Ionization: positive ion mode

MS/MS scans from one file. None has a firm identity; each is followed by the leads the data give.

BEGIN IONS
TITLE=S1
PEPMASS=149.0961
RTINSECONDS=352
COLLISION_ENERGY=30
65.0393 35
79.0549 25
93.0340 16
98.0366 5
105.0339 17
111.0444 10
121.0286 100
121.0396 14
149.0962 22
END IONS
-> The ion is C10H13O+.

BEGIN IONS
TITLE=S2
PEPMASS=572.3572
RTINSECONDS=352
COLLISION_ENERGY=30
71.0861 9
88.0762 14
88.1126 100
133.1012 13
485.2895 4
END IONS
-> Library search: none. No confident formula. Low-mass fragments fit 133.1012 C10H13+, 88.1126 C5H14N+, 88.0762 C4H10NO+, 71.0861 C5H11+.

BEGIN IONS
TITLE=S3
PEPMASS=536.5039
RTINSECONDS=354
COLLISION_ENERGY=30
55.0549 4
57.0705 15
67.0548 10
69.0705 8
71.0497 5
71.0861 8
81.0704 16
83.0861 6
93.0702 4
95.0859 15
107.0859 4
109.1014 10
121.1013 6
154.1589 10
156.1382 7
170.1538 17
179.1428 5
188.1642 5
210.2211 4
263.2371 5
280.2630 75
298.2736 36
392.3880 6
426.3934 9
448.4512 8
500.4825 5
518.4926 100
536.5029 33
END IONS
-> The ion is C34H66NO3+.

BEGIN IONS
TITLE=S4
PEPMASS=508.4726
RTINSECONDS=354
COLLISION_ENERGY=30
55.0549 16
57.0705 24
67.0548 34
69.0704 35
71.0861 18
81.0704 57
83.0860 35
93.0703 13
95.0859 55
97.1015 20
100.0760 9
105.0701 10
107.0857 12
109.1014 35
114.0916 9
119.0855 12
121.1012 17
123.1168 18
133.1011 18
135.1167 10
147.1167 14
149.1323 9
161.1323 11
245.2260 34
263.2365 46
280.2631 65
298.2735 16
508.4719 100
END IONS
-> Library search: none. No confident formula. Low-mass fragments fit 133.1011 C10H13+, 123.1168 C9H15+, 121.1012 C9H13+, 119.0855 C9H11+, 114.0916 C6H12NO+, 109.1014 C8H13+, 107.0857 C8H11+, 105.0701 C8H9+, 100.0760 C5H10NO+, 97.1015 C7H13+, 95.0859 C7H11+, 93.0703 C7H9+, 83.0860 C6H11+, 81.0704 C6H9+, 71.0861 C5H11+, 69.0704 C5H9+, 67.0548 C5H7+, 57.0705 C4H9+, 55.0549 C4H7+.

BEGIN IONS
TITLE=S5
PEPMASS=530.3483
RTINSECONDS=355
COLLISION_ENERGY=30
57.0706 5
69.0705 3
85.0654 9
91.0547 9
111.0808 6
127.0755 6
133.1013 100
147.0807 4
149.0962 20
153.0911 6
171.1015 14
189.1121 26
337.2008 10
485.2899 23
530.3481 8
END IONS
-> Likely formula C31H44O6 ([M+NH4]+, ion C31H48NO6+).
Peak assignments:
  530.3481: C31H48NO6+ (precursor)
  189.1121: C9H17O4+
  171.1015: C9H15O3+
  153.0911: C9H13O2+
  149.0962: C10H13O+
  147.0807: C10H11O+
  133.1013: C10H13+
  127.0755: C7H11O2+
  111.0808: C7H11O+
  91.0547: C7H7+
  85.0654: C5H9O+
  57.0706: C4H9+

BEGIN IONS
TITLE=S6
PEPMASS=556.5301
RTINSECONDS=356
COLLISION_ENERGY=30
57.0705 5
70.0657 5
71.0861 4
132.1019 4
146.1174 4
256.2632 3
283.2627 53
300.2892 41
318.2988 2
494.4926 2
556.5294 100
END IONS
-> Ion formula probably C34H70NO4+.

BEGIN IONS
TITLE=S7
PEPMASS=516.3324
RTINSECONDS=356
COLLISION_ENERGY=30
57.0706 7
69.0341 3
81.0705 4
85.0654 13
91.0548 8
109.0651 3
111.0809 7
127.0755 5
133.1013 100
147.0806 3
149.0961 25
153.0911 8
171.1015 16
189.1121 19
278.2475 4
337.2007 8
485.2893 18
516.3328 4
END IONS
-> Likely formula C30H42O6 ([M+NH4]+, ion C30H46NO6+).
Peak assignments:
  516.3328: C30H46NO6+ (precursor)
  189.1121: C9H17O4+
  171.1015: C9H15O3+
  153.0911: C9H13O2+
  149.0961: C10H13O+
  133.1013: C10H13+
  127.0755: C7H11O2+
  111.0809: C7H11O+
  91.0548: C7H7+
  85.0654: C5H9O+
  57.0706: C4H9+

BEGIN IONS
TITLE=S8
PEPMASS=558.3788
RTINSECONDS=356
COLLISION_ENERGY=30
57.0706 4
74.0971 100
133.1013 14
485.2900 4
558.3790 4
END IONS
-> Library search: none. Tentative formulas, best first: C33H52NO6+ (89% of fragment height). If C33H52NO6+: fragment formulas: 485.2900 C29H41O6+, 133.1013 C10H13+, 74.0971 C4H12N+, 57.0706 C4H9+.

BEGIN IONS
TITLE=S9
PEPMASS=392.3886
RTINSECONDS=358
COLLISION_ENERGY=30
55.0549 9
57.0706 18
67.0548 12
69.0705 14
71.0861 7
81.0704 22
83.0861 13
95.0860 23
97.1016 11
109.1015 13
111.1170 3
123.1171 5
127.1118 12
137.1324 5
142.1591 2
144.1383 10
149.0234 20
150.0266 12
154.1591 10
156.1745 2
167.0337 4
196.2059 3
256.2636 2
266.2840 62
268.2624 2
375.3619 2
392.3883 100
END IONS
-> Ion formula probably C26H50NO+.
Peak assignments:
  392.3883: C26H50NO+ (precursor)
  196.2059: C13H26N+ loss of C13H24O
  154.1591: C10H20N+
  144.1383: C8H18NO+
  137.1324: C10H17+
  127.1118: C8H15O+
  123.1171: C9H15+
  111.1170: C8H15+
  109.1015: C8H13+
  97.1016: C7H13+
  95.0860: C7H11+
  83.0861: C6H11+
  81.0704: C6H9+
  71.0861: C5H11+
  69.0705: C5H9+
  67.0548: C5H7+
  57.0706: C4H9+
  55.0549: C4H7+

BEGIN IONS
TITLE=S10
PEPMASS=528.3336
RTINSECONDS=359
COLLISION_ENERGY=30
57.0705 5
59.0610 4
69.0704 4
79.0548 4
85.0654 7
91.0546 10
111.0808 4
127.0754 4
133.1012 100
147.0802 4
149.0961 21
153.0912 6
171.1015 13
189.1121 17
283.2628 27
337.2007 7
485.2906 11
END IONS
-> Ion formula probably C31H46NO6+.
Peak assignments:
  485.2906: C29H41O6+ loss of C2H5N
  189.1121: C9H17O4+
  171.1015: C9H15O3+
  153.0912: C9H13O2+
  149.0961: C10H13O+
  133.1012: C10H13+
  127.0754: C7H11O2+
  111.0808: C7H11O+
  91.0546: C7H7+
  85.0654: C5H9O+
  69.0704: C5H9+
  57.0705: C4H9+

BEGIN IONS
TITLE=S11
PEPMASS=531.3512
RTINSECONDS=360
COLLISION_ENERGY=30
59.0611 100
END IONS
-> The ion is C31H48NO6+. The selected precursor is its M+1 isotope peak.

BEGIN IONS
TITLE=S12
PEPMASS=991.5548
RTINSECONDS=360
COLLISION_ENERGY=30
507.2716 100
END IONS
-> Likely CCCc1ccc(C2OC(C(O)CO)C3OC(c4ccc(CCC)cc4)OC(CCC)C3O2)cc1 (C29H40O6, [2M+Na]+). This ion alone may not settle the call.
Peak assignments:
  507.2716: C38H35O+

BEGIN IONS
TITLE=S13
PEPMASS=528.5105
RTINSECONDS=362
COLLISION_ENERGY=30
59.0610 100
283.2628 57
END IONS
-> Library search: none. Tentative formulas, best first: C31H66N3O3+ (100% of fragment height). Low-mass fragments fit 59.0610 C2H7N2+.

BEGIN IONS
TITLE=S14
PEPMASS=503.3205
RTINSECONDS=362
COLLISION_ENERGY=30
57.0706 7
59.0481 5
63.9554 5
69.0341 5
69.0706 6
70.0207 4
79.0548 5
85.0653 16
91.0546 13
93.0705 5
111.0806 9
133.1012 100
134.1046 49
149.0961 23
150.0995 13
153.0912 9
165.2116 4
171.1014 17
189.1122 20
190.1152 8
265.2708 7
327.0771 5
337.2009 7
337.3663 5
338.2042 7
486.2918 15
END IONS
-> Likely CCCc1ccc(C2OC(C(O)CO)C3OC(c4ccc(CCC)cc4)OC(CCC)C3O2)cc1 (C29H40O6, [M+NH4]+). The selected precursor is its M+1 isotope peak.

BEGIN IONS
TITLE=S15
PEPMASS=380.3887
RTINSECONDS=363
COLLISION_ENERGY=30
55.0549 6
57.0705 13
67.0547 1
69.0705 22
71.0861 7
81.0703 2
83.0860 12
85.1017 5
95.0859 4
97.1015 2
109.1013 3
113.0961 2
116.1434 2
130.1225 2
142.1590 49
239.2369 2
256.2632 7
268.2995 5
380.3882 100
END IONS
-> Tentatively Tricosanoyl Ethanolamide, CCCCCCCCCCCCCCCCCCCCCCC(=O)NCCO or a related isomer (C25H51NO2, [M+H-H2O]+).
Peak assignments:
  380.3882: C25H50NO+ (precursor)
  239.2369: C16H31O+ loss of C9H19N
  142.1590: C9H20N+
  116.1434: C7H18N+
  109.1013: C8H13+
  97.1015: C7H13+
  95.0859: C7H11+
  85.1017: C6H13+
  83.0860: C6H11+
  81.0703: C6H9+
  71.0861: C5H11+
  69.0705: C5H9+
  57.0705: C4H9+
  55.0549: C4H7+

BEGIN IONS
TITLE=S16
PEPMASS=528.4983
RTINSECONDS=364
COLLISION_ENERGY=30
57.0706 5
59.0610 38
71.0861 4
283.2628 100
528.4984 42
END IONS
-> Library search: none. No confident formula. Low-mass fragments fit 59.0610 C2H7N2+, 57.0706 C4H9+.

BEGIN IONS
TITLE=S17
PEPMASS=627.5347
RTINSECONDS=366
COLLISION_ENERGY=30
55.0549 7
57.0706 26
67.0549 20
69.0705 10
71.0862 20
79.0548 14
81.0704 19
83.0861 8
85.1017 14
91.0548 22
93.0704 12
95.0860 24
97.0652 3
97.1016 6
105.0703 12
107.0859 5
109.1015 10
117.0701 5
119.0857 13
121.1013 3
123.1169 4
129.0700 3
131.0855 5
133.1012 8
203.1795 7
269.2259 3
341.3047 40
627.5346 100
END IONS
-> Ion formula probably C41H71O4+.
Peak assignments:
  627.5346: C41H71O4+ (precursor)
  203.1795: C15H23+
  133.1012: C10H13+
  131.0855: C10H11+
  129.0700: C10H9+
  123.1169: C9H15+
  121.1013: C9H13+
  119.0857: C9H11+
  117.0701: C9H9+
  109.1015: C8H13+
  107.0859: C8H11+
  105.0703: C8H9+
  97.1016: C7H13+
  97.0652: C6H9O+
  95.0860: C7H11+
  93.0704: C7H9+
  91.0548: C7H7+
  85.1017: C6H13+
  83.0861: C6H11+
  81.0704: C6H9+
  79.0548: C6H7+
  71.0862: C5H11+
  69.0705: C5H9+
  67.0549: C5H7+
  57.0706: C4H9+
  55.0549: C4H7+

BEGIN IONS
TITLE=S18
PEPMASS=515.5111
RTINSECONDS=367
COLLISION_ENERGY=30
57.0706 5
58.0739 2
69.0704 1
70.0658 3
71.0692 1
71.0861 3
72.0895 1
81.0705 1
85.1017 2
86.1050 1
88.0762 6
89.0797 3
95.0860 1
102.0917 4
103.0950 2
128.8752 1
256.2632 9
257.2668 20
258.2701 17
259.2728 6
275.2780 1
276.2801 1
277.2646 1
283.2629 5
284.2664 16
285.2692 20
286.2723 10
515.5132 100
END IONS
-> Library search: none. No confident formula. Low-mass fragments fit 102.0917 C5H12NO+, 88.0762 C4H10NO+, 85.1017 C6H13+, 71.0861 C5H11+, 70.0658 C4H8N+, 57.0706 C4H9+.

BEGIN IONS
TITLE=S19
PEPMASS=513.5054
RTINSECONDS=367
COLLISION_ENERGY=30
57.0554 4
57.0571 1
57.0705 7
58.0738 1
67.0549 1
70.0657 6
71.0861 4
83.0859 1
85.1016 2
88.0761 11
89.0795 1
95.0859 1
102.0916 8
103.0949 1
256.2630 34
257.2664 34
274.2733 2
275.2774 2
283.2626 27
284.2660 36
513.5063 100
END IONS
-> Ion formula probably C32H66NO3+. The selected precursor is its M+1 isotope peak.
